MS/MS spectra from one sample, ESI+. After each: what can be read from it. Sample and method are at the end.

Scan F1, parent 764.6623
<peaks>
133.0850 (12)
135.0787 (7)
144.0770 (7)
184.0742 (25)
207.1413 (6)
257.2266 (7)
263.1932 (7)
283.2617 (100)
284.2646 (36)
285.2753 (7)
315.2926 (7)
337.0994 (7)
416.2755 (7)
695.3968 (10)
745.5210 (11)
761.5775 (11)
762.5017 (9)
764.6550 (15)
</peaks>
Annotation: Ion formula probably C43H90NO9+. This scan alone may not settle the call. (p = 0.63). RT 579 s.
Assigned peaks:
- m/z 184.0742 C12H10NO+
- m/z 257.2266 C19H29+
- m/z 283.2617 C18H35O2+
- m/z 764.6550 C43H90NO9+ (precursor)

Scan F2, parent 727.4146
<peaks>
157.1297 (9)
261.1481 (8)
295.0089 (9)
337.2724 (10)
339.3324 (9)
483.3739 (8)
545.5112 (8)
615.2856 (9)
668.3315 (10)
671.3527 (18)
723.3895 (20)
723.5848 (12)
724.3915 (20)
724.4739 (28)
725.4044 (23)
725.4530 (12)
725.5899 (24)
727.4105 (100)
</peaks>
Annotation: Precursor loses C4H8 to 671.3527. RT 581 s.

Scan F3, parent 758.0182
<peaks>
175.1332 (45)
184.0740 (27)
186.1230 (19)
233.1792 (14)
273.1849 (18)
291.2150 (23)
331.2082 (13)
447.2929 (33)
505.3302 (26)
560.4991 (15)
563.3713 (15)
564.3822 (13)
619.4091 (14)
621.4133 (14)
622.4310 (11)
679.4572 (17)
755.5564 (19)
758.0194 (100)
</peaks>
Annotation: Unassigned. RT 571 s.

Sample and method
Organism: Homo sapiens
Acquired on: maXis
Study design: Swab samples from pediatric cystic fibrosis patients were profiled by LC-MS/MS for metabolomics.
Method: maXis LC-MS/MS
Clinical group: pediatric cystic fibrosis
Project: Pediatric CF samples
Tags: Cystic fibrosis, pediatric
Repository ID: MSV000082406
